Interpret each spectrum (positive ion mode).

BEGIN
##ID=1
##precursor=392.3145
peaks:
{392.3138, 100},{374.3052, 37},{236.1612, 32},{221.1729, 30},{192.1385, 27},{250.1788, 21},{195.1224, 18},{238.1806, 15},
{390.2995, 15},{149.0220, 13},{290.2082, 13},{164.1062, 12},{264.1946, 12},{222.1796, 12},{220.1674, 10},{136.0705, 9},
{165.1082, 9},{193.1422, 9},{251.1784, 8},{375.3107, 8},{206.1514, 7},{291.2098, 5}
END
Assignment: Tentative composition C24H42NO3+. This scan alone may not settle the call. Elutes at 443 s.

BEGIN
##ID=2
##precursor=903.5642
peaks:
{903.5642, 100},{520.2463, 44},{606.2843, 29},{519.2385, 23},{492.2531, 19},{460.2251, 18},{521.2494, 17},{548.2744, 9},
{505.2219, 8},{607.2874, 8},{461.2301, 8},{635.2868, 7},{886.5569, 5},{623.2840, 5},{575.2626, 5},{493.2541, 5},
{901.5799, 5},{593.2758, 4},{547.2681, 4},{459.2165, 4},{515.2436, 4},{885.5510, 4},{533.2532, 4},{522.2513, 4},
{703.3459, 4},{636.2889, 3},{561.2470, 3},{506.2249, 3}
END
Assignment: Tentative composition C55H75N4O7+. Likely class: Tetrapyrroles and derivatives. This scan alone may not settle the call. Elutes at 650 s.
Fragment ions: 903.5642: C55H75N4O7+ precursor | 886.5569: C55H74N4O6+• | 885.5510: C55H73N4O6+ (H2O lost) | 703.3459: C42H47N4O6+ | 635.2868: C37H39N4O6+ | 623.2840: C36H39N4O6+ | 606.2843: C38H40NO6+ | 593.2758: C35H37N4O5+ | 575.2626: C35H35N4O4+ | 561.2470: C34H33N4O4+ | 548.2744: C31H38N3O6+ | 492.2531: C33H34NO3+

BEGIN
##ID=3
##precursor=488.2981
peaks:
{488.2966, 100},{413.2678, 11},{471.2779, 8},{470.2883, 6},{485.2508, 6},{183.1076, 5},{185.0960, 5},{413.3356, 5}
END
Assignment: [M+Na]+ of C26H43NO6; a weak lead is glycocholic acid, CC(CCC(=O)NCC(=O)O)C1CCC2C3C(O)CC4CC(O)CCC4(C)C3CC(O)C12C or something close to it. Elutes at 183 s.

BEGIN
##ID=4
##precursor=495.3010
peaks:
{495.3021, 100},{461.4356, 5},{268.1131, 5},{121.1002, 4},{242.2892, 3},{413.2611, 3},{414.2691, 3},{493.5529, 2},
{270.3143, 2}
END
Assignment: Tentative composition C33H39N2O2+. This scan alone may not settle the call. Elutes at 599 s.
Fragment ions: 495.3021: C33H39N2O2+ precursor | 414.2691: C28H34N2O+• | 413.2611: C28H33N2O+ (C5H6O lost) | 268.1131: C20H14N+ | 121.1002: C9H13+

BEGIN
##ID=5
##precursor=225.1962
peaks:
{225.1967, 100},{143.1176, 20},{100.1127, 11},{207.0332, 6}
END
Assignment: [M+H]+ of C13H24N2O, probably Dicyclohexylurea, O=C(NC1CCCCC1)NC1CCCCC1. Likely class: Organic carbonic acids and derivatives. Elutes at 201 s.
Fragment ions: 225.1967: C13H25N2O+ precursor | 143.1176: C7H15N2O+ (C6H10 lost) | 100.1127: C6H14N+
Candidates for C13H24N2O [M+H]+, with the chance of each: Dicyclohexylurea, O=C(NC1CCCCC1)NC1CCCCC1: 0.84 | something else: 0.16

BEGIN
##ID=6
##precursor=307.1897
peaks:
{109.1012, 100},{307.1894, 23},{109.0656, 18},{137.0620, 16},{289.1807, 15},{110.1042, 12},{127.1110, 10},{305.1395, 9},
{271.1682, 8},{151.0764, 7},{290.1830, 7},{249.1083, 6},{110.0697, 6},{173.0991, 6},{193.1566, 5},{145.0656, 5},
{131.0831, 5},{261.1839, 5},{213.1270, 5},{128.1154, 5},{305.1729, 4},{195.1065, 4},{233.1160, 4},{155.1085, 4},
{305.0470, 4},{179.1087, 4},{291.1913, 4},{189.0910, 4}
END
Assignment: Ion formula C18H27O4+; adduct and structure open. This scan alone may not settle the call. Elutes at 178 s.
Fragment ions: 307.1894: C18H27O4+ precursor | 289.1807: C18H25O3+ (H2O lost) | 271.1682: C18H23O2+ (2 H2O lost) | 261.1839: C17H25O2+ (CH2O2 lost) | 233.1160: C14H17O3+ (C4H10O lost) | 213.1270: C15H17O+ (C3H10O3 lost) | 145.0656: C10H9O+ | 127.1110: C8H15O+ | 109.1012: C8H13+ | 109.0656: C7H9O+
Candidates for C18H26O4 [M+H]+, with the chance of each: CC(=O)C=CC=C(C)C(=O)CC12OC1(C)CC(O)CC2(C)C: 0.11 | CC1(C)CCCC(C)(C(=O)CCc2ccoc2)C1CC(=O)O: 0.03 | something else: 0.86

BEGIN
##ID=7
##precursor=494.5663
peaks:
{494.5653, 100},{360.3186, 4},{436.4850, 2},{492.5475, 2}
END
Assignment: Tentative composition C34H72N+. Elutes at 606 s.

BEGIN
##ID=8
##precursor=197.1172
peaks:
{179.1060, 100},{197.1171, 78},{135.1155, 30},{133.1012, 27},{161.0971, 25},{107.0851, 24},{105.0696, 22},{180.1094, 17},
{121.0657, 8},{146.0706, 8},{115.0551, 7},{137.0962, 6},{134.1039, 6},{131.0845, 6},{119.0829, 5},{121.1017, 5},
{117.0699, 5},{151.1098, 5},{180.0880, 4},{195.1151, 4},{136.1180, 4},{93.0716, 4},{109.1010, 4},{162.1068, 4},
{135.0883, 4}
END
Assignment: [M+H]+ of C11H16O3, probably Loliolide, CC1(C)CC(O)CC2(C)OC(=O)C=C12. Likely class: Benzofurans. Elutes at 164 s.
Fragment ions: 179.1060: C11H15O2+ (H2O lost) | 161.0971: C11H13O+ (2 H2O lost) | 137.0962: C9H13O+ (C2H4O2 lost) | 133.1012: C10H13+ (CH2O2 + H2O lost) | 131.0845: C10H11+ (CH6O3 lost) | 121.1017: C9H13+ (C2H4O3 lost) | 121.0657: C8H9O+ (C3H8O2 lost) | 117.0699: C9H9+ (C2H8O3 lost) | 115.0551: C9H7+ (C2H10O3 lost) | 107.0851: C8H11+ (C3H6O3 lost) | 105.0696: C8H9+ (C3H8O3 lost)
Candidates for C11H16O3 [M+H]+, with the chance of each: Loliolide, CC1(C)CC(O)CC2(C)OC(=O)C=C12: 0.82 | something else: 0.18

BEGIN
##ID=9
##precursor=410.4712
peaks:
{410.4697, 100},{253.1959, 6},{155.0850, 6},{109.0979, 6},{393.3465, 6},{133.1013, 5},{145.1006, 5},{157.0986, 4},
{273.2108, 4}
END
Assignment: Tentative composition C28H60N+. This scan alone may not settle the call. Elutes at 587 s.

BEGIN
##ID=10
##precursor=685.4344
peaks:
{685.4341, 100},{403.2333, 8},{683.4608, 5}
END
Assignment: Tentative composition C42H63NaO4P+. This ion alone may not settle the call. Elutes at 670 s.

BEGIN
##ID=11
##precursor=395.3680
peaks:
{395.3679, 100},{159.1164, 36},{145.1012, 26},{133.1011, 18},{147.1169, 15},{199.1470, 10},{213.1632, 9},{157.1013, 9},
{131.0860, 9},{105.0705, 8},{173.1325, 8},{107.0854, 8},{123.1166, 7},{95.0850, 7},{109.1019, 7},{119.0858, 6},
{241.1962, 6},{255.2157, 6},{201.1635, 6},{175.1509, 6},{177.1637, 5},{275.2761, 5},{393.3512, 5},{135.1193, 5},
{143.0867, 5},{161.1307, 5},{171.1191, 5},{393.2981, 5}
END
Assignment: Tentative composition C29H47+. Likely class: Steroids and steroid derivatives. Elutes at 601 s.
Fragment ions: 395.3679: C29H47+ precursor | 241.1962: C18H25+ | 213.1632: C16H21+ | 201.1635: C15H21+ | 199.1470: C15H19+ | 177.1637: C13H21+ | 173.1325: C13H17+ | 159.1164: C12H15+ | 157.1013: C12H13+ | 147.1169: C11H15+ | 145.1012: C11H13+ | 133.1011: C10H13+ | 131.0860: C10H11+ | 123.1166: C9H15+ | 119.0858: C9H11+ | 109.1019: C8H13+ | 107.0854: C8H11+ | 105.0705: C8H9+ | 95.0850: C7H11+
Candidates, with the chance of each: Ikshusterol, CCC(CCC(C)C1CCC2C3C(O)C=C4CC(O)CCC4(C)C3CCC12C)C(C)C as [M+H-2H2O]+: 0.19 | Stigmast-4-ene-3,6-diol, CCC(CCC(C)C1CCC2C3CC(O)C4=CC(O)CCC4(C)C3CCC12C)C(C)C as [M+H-2H2O]+: 0.04 | CCC(CCC(C)C1CCC2C3C=CC4=CC=CCC4(C)C3CCC12C)C(C)C as [M+H]+: 0.04 | something else: 0.73

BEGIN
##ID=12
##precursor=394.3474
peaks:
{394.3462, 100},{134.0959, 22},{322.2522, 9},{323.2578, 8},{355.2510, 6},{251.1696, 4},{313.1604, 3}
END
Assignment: [M+H]+ of C28H43N, probably DODPA, CC(C)(C)CC(C)(C)c1ccc(Nc2ccc(C(C)(C)CC(C)(C)C)cc2)cc1. This scan alone may not settle the call. Elutes at 659 s.
Fragment ions: 394.3462: C28H44N+ precursor | 322.2522: C23H32N+ (C5H12 lost) | 134.0959: C9H12N+
Candidates for C28H43N [M+H]+, with the chance of each: DODPA, CC(C)(C)CC(C)(C)c1ccc(Nc2ccc(C(C)(C)CC(C)(C)C)cc2)cc1: 0.72 | CCC(C)CC(C)(C)c1ccc(Nc2ccc(C(C)(C)CC(C)(C)C)cc2)cc1: 0.05 | something else: 0.23

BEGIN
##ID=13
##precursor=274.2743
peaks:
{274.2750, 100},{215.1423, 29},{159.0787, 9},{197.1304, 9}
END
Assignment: Ion formula C16H36NO2+; adduct and structure open. Elutes at 197 s.

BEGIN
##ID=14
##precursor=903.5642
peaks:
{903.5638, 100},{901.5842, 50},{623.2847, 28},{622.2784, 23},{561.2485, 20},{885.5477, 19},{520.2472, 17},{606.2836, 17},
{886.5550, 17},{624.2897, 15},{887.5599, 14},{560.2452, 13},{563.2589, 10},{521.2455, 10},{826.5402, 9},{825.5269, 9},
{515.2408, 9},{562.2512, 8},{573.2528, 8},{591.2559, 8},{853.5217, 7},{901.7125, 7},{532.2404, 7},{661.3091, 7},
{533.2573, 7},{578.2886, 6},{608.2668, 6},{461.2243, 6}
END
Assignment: Likely formula C55H74N4O7 ([M+H]+, ion C55H75N4O7+). This scan alone may not settle the call. Elutes at 639 s.
Fragment ions: 903.5638: C55H75N4O7+ precursor | 886.5550: C55H74N4O6+• | 885.5477: C55H73N4O6+ (H2O lost) | 853.5217: C54H69N4O5+ (CH6O2 lost) | 825.5269: C53H69N4O4+ (C2H6O3 lost) | 624.2897: C36H40N4O6+• | 623.2847: C36H39N4O6+ | 622.2784: C38H40NO7+ | 608.2668: C37H38NO7+ | 606.2836: C38H40NO6+ | 591.2559: C35H35N4O5+ | 573.2528: C35H33N4O4+ | 563.2589: C31H37N3O7+• | 561.2485: C34H33N4O4+ | 560.2452: C36H34NO5+ | 533.2573: C33H33N4O3+ | 532.2404: C30H34N3O6+ | 521.2455: C33H33N2O4+

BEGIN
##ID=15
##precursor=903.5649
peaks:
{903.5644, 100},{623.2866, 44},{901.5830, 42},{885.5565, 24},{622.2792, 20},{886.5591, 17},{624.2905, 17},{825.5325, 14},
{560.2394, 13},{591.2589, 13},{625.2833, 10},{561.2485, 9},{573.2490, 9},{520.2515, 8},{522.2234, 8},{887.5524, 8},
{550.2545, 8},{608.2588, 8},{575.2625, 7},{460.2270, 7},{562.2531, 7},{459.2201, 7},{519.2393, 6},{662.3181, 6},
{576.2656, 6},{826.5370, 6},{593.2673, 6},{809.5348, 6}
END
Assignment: Likely formula C55H74N4O7 ([M+H]+, ion C55H75N4O7+). This scan alone may not settle the call. Elutes at 638 s.
Fragment ions: 903.5644: C55H75N4O7+ precursor | 886.5591: C55H74N4O6+• | 885.5565: C55H73N4O6+ (H2O lost) | 825.5325: C53H69N4O4+ (C2H6O3 lost) | 662.3181: C40H44N3O6+ | 623.2866: C36H39N4O6+ | 622.2792: C38H40NO7+ | 608.2588: C35H36N4O6+• | 593.2673: C36H37N2O6+ | 591.2589: C35H35N4O5+ | 576.2656: C36H36N2O5+• | 573.2490: C35H33N4O4+ | 562.2531: C31H36N3O7+ | 561.2485: C34H33N4O4+ | 550.2545: C30H36N3O7+ | 522.2234: C28H32N3O7+ | 520.2515: C34H34NO4+ | 460.2270: C32H30NO2+ | 459.2201: C30H27N4O+

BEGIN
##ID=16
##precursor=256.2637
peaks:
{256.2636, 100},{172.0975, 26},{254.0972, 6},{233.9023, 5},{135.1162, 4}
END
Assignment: Tentative composition C16H34NO+. Elutes at 562 s.

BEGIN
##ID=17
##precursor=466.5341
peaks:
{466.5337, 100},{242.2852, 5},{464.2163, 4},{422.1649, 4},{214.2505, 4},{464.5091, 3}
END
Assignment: Ion formula C32H68N+; adduct and structure open. Elutes at 663 s.

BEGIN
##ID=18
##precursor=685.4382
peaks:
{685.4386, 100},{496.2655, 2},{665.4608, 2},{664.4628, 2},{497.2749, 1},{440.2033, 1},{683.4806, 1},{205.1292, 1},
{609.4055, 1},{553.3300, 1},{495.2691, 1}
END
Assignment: Tentative composition C42H63NaO4P+. This ion alone may not settle the call. Elutes at 672 s.

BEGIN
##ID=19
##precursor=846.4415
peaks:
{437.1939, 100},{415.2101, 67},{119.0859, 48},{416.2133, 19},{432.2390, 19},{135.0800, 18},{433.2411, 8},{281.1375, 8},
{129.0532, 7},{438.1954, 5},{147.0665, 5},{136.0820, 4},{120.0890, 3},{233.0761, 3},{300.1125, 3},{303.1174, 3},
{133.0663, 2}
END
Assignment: Tentative composition C48H64NO12+. This ion alone may not settle the call. Elutes at 232 s.
Fragment ions: 437.1939: C26H29O6+ | 432.2390: C24H34NO6+ | 415.2101: C24H31O6+ | 281.1375: C15H21O5+ | 135.0800: C9H11O+ | 119.0859: C9H11+

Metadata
Sample origin: Cyanobacteria
Acquired on: maXis
Study: Cyanobacteria Plate 32 33 34
